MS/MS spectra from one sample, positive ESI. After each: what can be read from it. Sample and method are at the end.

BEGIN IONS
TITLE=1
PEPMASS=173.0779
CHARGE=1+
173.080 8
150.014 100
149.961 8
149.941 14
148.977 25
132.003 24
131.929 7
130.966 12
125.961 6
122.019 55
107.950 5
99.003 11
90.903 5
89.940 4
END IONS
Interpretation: Ion formula probably C6H14NaO4+. The call may need more than this one scan. Much of the strong signal is not assigned to this ion. Elutes at 114 s.

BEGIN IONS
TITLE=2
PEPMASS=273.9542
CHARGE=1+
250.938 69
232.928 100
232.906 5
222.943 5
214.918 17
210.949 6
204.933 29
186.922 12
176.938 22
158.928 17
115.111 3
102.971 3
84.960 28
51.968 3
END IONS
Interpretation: Likely inorganic or metal-containing ion. Elutes at 123 s.

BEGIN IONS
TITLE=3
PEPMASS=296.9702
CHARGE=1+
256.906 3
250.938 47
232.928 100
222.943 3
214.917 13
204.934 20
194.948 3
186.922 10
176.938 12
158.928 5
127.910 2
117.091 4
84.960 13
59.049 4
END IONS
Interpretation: Likely inorganic or metal-containing ion. Elutes at 136 s.

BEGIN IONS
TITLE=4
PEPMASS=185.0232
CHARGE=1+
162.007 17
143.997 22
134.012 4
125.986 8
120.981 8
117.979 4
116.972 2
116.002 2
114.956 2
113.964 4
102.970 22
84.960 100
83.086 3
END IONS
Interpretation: Likely calcium adduct ion: CaC5H9N2O3+. Elutes at 145 s.

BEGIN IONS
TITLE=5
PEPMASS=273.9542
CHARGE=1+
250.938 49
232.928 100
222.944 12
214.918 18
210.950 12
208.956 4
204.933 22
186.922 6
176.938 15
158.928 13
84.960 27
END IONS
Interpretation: Likely inorganic or metal-containing ion. Elutes at 157 s.

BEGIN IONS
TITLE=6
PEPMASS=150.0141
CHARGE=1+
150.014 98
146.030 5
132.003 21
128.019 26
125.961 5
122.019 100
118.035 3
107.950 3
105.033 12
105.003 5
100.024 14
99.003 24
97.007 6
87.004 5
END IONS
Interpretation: Precursor loses H2O to 132.003, CO to 122.019. No formula scored well. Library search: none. Elutes at 157 s.

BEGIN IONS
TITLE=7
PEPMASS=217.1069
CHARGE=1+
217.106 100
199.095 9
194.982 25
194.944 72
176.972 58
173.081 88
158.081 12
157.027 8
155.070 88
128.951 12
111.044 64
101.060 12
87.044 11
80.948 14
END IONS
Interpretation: Tentatively Lactone G (AA-DEG), O=C1CCCCC(=O)OCCOCCO1 (C10H16O5, [M+H]+). The call may need more than this one scan. Elutes at 163 s.
Structure candidates for C10H16O5 [M+H]+, most likely first: Lactone G (AA-DEG), O=C1CCCCC(=O)OCCOCCO1 51%; none of these 49%
Fragment ions: 217.106 C10H17O5+ precursor; 173.081 C8H13O4+; 155.070 C8H11O3+; 111.044 C6H7O2+; 101.060 C5H9O2+; 87.044 C4H7O2+

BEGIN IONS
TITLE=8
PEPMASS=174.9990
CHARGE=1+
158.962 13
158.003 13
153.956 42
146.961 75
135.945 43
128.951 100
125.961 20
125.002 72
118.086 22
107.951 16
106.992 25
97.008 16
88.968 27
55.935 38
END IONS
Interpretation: Likely inorganic or metal-containing ion. Elutes at 163 s.

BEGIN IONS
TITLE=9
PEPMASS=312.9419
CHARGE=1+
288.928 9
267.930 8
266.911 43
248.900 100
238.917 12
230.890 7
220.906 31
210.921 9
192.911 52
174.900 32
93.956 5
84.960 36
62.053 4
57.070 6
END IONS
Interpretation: Likely inorganic or metal-containing ion. Elutes at 168 s.

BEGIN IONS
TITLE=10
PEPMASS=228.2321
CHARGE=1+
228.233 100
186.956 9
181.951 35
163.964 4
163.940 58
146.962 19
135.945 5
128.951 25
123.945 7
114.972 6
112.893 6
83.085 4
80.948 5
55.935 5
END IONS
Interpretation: Likely inorganic or metal-containing ion. Elutes at 175 s.

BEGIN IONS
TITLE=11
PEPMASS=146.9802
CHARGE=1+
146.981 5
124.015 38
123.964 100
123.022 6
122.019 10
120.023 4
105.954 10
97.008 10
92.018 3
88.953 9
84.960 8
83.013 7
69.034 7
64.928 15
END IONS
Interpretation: No formula scored well. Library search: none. Elutes at 179 s.

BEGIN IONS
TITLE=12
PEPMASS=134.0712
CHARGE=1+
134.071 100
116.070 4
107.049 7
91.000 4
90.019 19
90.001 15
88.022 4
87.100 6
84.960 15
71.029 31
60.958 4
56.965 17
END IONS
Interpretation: Fragments with one fitting formula: 107.049 C7H7O+. No formula scored well. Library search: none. Elutes at 185 s.

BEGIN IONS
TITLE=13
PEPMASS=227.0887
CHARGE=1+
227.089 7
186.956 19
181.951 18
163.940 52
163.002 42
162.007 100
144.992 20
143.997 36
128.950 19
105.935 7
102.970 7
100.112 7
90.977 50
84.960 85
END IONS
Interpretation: No formula scored well. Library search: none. Elutes at 186 s.

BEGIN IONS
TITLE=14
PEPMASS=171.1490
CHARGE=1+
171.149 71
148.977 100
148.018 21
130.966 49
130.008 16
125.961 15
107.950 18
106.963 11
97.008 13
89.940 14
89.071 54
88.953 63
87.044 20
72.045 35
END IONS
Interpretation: Ion C9H19N2O+, likely [M+H]+ of C9H18N2O; structure open. Much of the strong signal is not assigned to this ion. Elutes at 187 s.

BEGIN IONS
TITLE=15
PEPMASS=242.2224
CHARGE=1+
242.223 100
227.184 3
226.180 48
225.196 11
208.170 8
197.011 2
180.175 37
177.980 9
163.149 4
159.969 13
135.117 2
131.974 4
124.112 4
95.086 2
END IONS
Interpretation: Precursor loses NH3 to 225.196. Fragments with one fitting formula: 124.112 C8H14N+. No formula scored well. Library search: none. Elutes at 191 s.

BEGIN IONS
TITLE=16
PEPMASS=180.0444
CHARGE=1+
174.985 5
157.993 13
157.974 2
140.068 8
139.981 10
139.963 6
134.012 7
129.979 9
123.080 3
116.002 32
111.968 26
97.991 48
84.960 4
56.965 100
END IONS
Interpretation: Likely calcium adduct ion: CaC6H10N3O+. Elutes at 191 s.

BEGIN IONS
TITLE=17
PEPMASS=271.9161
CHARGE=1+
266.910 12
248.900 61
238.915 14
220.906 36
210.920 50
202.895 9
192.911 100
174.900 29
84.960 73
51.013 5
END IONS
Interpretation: Likely inorganic or metal-containing ion. Elutes at 192 s.

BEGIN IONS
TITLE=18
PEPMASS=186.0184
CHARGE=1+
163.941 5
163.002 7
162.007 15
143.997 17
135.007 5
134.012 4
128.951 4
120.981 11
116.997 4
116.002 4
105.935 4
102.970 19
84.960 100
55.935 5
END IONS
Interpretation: Likely calcium adduct ion: CaC4H8N3O3+. Elutes at 193 s.

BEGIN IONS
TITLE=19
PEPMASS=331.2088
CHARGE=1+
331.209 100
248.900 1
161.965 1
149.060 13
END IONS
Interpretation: Ion formula C15H32NaO6+; adduct and structure open. This ion alone may not settle the call. Elutes at 197 s.

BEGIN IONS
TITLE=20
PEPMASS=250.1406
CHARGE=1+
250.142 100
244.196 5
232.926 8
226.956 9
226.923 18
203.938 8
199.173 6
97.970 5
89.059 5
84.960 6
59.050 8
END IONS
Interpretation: Ion formula C12H21NNaO3+; adduct and structure open. This ion alone may not settle the call. Elutes at 202 s.

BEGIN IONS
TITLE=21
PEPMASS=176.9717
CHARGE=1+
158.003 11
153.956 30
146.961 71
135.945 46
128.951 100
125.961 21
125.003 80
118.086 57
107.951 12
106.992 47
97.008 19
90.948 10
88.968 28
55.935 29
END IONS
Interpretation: Likely inorganic or metal-containing ion. Elutes at 202 s.

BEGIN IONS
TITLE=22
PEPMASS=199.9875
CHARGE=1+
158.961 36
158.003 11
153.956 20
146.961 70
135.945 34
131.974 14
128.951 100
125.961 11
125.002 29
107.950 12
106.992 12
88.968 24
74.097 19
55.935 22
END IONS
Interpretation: Likely inorganic or metal-containing ion. Elutes at 206 s.

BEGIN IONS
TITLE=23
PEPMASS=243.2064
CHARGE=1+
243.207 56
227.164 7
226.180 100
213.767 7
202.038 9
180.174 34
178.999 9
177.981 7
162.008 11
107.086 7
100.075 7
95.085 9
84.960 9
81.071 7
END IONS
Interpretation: Ion formula probably C13H27N2O2+. Elutes at 220 s.
Fragment ions: 243.207 C13H27N2O2+ precursor; 226.180 C13H24NO2+; 180.174 C12H22N+; 107.086 C8H11+; 100.075 C5H10NO+; 95.085 C7H11+; 81.071 C6H9+

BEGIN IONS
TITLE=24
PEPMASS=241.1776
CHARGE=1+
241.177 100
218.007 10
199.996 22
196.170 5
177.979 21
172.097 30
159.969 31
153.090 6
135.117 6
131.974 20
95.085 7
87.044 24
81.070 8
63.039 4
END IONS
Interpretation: No formula scored well. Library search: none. Elutes at 225 s.

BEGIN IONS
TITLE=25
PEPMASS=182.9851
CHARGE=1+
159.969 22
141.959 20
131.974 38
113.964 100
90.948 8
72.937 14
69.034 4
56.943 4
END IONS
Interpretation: Likely inorganic or metal-containing ion. Elutes at 234 s.

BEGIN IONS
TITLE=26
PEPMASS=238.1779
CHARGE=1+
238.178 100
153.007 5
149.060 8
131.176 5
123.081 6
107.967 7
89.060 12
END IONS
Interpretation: Ion formula C12H25NNaO2+; adduct and structure open. This ion alone may not settle the call. Elutes at 237 s.

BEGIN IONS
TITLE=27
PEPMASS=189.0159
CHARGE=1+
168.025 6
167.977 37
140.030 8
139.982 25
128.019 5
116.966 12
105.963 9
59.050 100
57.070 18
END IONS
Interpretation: Likely inorganic or metal-containing ion. Elutes at 238 s.

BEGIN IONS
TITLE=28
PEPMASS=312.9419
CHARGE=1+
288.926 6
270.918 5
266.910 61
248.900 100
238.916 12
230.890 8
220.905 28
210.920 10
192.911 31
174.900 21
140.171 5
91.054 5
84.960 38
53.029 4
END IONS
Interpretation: Likely inorganic or metal-containing ion. Elutes at 240 s.

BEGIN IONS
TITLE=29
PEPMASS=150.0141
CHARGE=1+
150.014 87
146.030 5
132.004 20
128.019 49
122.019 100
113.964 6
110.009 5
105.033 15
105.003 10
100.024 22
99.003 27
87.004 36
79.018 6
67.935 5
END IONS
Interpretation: Precursor loses H2O to 132.004, CO to 122.019. Fragments with one fitting formula: 79.018 C5H3O+. No formula scored well. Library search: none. Elutes at 243 s.

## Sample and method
Source given for the study: food metagenome
Instrument: maXis
Sample: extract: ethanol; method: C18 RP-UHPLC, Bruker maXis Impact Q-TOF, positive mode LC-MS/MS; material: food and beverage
Dataset: Global Foodomics dataset 3500
